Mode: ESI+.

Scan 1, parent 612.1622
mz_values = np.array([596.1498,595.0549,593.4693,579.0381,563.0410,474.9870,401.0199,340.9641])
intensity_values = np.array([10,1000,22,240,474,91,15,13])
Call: Reads as siloxane background ion. A better scan would help confirm this. Confidence 0.93. Retention time: 854 s.

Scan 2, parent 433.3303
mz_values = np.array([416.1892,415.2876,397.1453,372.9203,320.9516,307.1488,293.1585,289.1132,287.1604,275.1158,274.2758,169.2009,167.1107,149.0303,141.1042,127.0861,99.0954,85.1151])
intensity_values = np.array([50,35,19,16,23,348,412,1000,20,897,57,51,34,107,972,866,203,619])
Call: Tentative composition C27H45O4+. A better scan would help confirm this. Much of the strong signal is not assigned to this ion. Retention time: 856 s.

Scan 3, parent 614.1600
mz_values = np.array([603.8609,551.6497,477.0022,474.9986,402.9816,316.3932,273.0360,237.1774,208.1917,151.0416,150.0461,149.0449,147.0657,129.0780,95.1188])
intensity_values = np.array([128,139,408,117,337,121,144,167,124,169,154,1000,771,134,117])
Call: Reads as siloxane background ion. Confidence 0.95. Retention time: 857 s.

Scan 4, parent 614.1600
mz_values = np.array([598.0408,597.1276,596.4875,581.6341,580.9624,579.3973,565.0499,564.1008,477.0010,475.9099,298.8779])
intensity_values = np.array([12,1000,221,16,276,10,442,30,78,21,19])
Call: Reads as siloxane background ion. A better scan would help confirm this. Confidence 0.93. Retention time: 858 s.

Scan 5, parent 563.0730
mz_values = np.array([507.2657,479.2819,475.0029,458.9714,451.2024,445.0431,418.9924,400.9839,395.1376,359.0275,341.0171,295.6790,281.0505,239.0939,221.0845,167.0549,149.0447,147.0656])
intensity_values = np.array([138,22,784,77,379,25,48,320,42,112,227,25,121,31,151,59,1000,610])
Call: Reads as siloxane background ion. Confidence 0.95. Retention time: 858 s.

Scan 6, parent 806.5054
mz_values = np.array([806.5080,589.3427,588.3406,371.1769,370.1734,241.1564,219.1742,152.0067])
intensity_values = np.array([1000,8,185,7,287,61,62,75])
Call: [M+Na]+ of C48H69N3O6; a weak lead is CC(C)Cc1cc(Cn2c(=O)n(Cc3cc(CC(C)C)c(O)c(C(C)(C)C)c3)c(=O)n(Cc3cc(CC(C)C)c(O)c(C(C)(C)C)c3)c2=O)cc(C(C)(C)C)c1O or something close to it. Class: Benzene and substituted derivatives. Confidence 0.51. Retention time: 864 s.
Chance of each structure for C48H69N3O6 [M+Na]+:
- Irganox 3114, CC(C)(C)c1cc(Cn2c(=O)n(Cc3cc(C(C)(C)C)c(O)c(C(C)(C)C)c3)c(=O)n(Cc3cc(C(C)(C)C)c(O)c(C(C)(C)C)c3)c2=O)cc(C(C)(C)C)c1O, p=0.30
- CC(C)Cc1cc(Cn2c(=O)n(Cc3cc(CC(C)C)c(O)c(C(C)(C)C)c3)c(=O)n(Cc3cc(CC(C)C)c(O)c(C(C)(C)C)c3)c2=O)cc(C(C)(C)C)c1O, p=0.03
- not listed, p=0.67

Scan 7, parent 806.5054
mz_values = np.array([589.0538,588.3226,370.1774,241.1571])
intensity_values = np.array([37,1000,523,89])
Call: Tentative composition C48H69N3NaO6+. A better scan would help confirm this. Retention time: 864 s.

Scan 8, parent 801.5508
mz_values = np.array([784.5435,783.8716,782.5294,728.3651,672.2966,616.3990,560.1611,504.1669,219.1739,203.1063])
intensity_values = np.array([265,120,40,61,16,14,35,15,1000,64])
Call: [M+NH4]+ of C48H69N3O6; best candidate, uncertain: Irganox 3114, CC(C)(C)c1cc(Cn2c(=O)n(Cc3cc(C(C)(C)C)c(O)c(C(C)(C)C)c3)c(=O)n(Cc3cc(C(C)(C)C)c(O)c(C(C)(C)C)c3)c2=O)cc(C(C)(C)C)c1O. A better scan would help confirm this. Confidence 0.57. Retention time: 870 s.
Chance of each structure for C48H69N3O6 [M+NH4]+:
- Irganox 3114, CC(C)(C)c1cc(Cn2c(=O)n(Cc3cc(C(C)(C)C)c(O)c(C(C)(C)C)c3)c(=O)n(Cc3cc(C(C)(C)C)c(O)c(C(C)(C)C)c3)c2=O)cc(C(C)(C)C)c1O, p=0.57
- not listed, p=0.43

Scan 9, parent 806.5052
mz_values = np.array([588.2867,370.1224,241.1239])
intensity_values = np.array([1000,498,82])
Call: Tentative composition C48H69N3NaO6+. A better scan would help confirm this. Retention time: 873 s.

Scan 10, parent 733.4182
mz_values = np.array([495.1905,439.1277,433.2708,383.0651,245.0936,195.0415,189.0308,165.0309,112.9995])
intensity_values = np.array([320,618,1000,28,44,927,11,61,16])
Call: Formula candidates: C37H67O10P2+, score 0.42; C42H63NaO7P+, score 0.13. Retention time: 873 s.

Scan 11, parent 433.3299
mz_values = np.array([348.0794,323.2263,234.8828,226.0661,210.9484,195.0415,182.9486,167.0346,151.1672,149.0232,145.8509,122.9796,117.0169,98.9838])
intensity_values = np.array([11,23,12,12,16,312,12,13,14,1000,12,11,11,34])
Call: Tentative composition C27H45O4+. Class: Benzene and substituted derivatives. Confidence 0.63. Retention time: 877 s.

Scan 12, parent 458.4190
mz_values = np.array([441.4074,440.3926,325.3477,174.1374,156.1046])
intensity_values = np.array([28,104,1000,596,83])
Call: Ion formula C27H56NO4+; adduct and structure open. Retention time: 879 s.

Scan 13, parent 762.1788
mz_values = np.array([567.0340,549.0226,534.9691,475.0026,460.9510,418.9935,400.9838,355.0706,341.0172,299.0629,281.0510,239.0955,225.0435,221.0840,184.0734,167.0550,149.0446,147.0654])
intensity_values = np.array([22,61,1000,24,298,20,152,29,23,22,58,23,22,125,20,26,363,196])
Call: Reads as siloxane background ion. A better scan would help confirm this. Confidence 0.93. Retention time: 888 s.

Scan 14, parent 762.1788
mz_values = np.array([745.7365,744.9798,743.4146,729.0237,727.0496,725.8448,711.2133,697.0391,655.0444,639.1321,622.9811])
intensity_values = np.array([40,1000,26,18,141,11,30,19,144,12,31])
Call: Reads as siloxane background ion. A better scan would help confirm this. Confidence 0.93. Retention time: 889 s.

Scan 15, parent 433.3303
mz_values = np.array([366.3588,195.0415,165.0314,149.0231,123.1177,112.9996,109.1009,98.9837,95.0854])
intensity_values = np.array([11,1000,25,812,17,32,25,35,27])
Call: Tentative composition C27H45O4+. Retention time: 890 s.

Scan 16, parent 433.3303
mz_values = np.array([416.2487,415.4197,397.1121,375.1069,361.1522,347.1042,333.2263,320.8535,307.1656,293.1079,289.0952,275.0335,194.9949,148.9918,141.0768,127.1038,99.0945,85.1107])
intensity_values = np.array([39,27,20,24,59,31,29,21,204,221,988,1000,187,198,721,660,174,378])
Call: Ion formula C27H45O4+; adduct and structure open. A better scan would help confirm this. Much of the strong signal is not assigned to this ion. Retention time: 890 s.

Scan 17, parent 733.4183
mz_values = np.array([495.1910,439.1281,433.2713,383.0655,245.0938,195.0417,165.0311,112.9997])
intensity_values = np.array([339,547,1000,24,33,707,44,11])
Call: Formula candidates: C37H67O10P2+, score 0.36; C42H63NaO7P+, score 0.11. Retention time: 893 s.

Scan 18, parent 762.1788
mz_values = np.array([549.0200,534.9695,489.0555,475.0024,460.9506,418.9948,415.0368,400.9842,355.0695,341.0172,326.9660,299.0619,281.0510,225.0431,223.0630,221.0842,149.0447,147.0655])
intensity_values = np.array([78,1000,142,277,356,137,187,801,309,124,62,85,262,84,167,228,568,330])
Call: Fragments with one fitting formula: 149.0447 C5H9O5+, 147.0655 C6H11O4+. Retention time: 898 s.

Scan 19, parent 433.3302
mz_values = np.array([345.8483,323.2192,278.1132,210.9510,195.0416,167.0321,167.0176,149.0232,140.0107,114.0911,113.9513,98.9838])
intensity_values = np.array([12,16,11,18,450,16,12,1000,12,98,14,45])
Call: Tentative composition C27H45O4+. Class: Benzene and substituted derivatives. Confidence 0.63. Retention time: 900 s.

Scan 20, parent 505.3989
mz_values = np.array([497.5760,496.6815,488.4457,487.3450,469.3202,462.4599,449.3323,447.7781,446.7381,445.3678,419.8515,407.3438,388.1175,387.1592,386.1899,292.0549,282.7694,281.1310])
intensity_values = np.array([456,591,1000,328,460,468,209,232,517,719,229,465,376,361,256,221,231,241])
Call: Tentative composition C30H53N2O4+. A better scan would help confirm this. Much of the strong signal is not assigned to this ion. Retention time: 906 s.

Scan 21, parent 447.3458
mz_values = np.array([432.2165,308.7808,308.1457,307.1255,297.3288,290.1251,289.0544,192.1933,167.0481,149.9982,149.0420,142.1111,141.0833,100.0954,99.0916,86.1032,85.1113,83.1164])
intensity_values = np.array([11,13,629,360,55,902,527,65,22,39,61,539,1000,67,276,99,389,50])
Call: Tentative composition C28H47O4+. A better scan would help confirm this. Much of the strong signal is not assigned to this ion. Retention time: 906 s.

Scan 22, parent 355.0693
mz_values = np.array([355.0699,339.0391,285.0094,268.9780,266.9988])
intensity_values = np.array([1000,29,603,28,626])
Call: Reads as siloxane background ion. Confidence 0.95. Retention time: 913 s.

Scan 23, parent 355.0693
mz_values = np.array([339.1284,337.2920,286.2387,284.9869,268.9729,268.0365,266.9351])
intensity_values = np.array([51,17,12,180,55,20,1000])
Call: Reads as inorganic or metal-containing ion. Confidence 0.80. Retention time: 913 s.

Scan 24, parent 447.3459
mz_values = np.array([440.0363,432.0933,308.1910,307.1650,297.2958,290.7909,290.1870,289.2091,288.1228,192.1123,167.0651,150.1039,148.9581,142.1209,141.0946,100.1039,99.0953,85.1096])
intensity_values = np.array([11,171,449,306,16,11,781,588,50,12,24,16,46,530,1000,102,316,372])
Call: Tentative composition C28H47O4+. A better scan would help confirm this. Much of the strong signal is not assigned to this ion. Retention time: 915 s.

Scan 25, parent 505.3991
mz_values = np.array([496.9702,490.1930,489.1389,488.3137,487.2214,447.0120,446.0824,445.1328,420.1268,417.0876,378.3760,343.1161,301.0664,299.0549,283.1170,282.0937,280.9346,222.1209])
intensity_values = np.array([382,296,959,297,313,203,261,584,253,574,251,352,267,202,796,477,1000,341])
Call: Tentative composition C30H53N2O4+. A better scan would help confirm this. Much of the strong signal is not assigned to this ion. Retention time: 915 s.

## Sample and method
Organism: Homo sapiens
Instrument: LTQ Velos ETD
Method: LC-MS/MS lipidomics, positive mode
Clinical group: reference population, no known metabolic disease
Material: cerebrospinal fluid
Dataset: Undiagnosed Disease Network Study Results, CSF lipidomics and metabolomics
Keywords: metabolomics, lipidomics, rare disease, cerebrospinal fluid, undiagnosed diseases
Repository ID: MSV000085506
